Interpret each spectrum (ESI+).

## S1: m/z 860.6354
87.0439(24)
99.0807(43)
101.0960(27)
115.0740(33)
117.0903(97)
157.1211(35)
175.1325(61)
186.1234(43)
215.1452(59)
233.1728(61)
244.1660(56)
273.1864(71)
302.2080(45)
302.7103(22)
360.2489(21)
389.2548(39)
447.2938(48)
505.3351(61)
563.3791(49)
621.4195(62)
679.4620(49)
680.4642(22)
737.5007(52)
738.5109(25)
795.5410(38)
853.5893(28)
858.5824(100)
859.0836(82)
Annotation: Fragments with one fitting formula: 101.0960 C6H13O+, 99.0807 C6H11O+, 87.0439 C4H7O2+. RT = 9.2 min

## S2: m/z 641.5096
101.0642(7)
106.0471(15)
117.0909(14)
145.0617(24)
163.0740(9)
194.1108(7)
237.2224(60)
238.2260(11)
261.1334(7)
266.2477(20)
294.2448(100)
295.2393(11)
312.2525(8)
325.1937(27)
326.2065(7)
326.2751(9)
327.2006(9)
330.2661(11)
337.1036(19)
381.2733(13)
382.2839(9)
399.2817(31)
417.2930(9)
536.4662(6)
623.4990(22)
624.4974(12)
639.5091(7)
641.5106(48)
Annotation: Composition C36H69N2O7+; not identified further. A better scan would help confirm this. RT = 9.2 min

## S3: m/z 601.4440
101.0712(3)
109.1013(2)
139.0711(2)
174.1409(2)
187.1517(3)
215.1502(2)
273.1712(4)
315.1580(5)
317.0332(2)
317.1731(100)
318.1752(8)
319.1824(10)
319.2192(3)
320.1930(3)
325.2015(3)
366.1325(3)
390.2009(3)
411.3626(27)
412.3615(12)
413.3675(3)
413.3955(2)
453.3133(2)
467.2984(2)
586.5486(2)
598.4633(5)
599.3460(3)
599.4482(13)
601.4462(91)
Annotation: Best ion formula, uncertain: C37H61O6+. A better scan would help confirm this. RT = 9.2 min.
Fragment ions: m/z 315.1580 C19H23O4+; m/z 317.1731 C19H25O4+; m/z 411.3626 C29H47O+; m/z 601.4462 precursor

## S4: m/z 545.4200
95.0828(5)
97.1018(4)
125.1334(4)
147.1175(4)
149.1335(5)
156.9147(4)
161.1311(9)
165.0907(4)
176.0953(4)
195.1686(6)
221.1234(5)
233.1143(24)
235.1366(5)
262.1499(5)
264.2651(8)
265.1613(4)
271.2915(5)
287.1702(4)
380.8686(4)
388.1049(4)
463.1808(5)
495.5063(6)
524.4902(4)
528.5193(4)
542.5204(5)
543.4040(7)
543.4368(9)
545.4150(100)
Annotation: Best ion formula, uncertain: C34H57O5+. RT = 9.2 min

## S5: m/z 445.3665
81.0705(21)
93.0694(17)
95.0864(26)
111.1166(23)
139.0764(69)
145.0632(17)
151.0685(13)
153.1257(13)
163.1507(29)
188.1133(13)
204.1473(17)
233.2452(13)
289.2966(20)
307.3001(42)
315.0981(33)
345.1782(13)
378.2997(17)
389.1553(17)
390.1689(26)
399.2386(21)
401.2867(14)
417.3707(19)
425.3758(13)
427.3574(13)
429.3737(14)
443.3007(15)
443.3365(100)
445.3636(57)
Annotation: Best ion formula, uncertain: C29H49O3+. A better scan would help confirm this. RT = 9.2 min

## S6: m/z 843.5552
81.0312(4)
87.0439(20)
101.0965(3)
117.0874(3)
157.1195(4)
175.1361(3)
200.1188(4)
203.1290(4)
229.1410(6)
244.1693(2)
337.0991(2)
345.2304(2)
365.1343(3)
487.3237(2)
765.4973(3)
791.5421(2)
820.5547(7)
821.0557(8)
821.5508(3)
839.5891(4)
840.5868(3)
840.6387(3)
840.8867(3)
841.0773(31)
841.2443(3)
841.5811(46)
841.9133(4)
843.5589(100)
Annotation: Fragments with one fitting formula: 101.0965 C6H13O+, 87.0439 C4H7O2+. RT = 9.2 min

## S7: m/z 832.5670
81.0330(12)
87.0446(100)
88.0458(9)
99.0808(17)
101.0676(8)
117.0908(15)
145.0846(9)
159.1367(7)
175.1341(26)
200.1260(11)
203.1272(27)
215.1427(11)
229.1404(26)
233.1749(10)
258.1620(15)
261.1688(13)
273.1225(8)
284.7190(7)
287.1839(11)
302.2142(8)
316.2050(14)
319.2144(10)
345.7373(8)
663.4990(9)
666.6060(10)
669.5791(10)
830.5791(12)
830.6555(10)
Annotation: Fragments with one fitting formula: 117.0908 C6H13O2+, 99.0808 C6H11O+, 87.0446 C4H7O2+. RT = 9.2 min

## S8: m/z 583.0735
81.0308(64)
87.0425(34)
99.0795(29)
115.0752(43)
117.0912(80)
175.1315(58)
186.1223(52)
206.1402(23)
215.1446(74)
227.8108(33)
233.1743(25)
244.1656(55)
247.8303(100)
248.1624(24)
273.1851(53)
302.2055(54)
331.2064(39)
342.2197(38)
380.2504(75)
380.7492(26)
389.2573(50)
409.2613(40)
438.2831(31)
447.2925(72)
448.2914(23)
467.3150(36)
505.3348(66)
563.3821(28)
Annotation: Fragments with one fitting formula: 117.0912 C6H13O2+, 115.0752 C6H11O2+. RT = 9.2 min

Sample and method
Species: Homo sapiens
Acquired on: maXis
Study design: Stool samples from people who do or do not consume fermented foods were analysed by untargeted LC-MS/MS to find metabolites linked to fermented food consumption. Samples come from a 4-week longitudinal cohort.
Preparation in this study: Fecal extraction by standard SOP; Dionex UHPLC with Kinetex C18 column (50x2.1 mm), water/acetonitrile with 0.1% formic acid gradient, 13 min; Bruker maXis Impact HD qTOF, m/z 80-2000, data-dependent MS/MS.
This injection: material: feces
Data set: Danone fermentation study
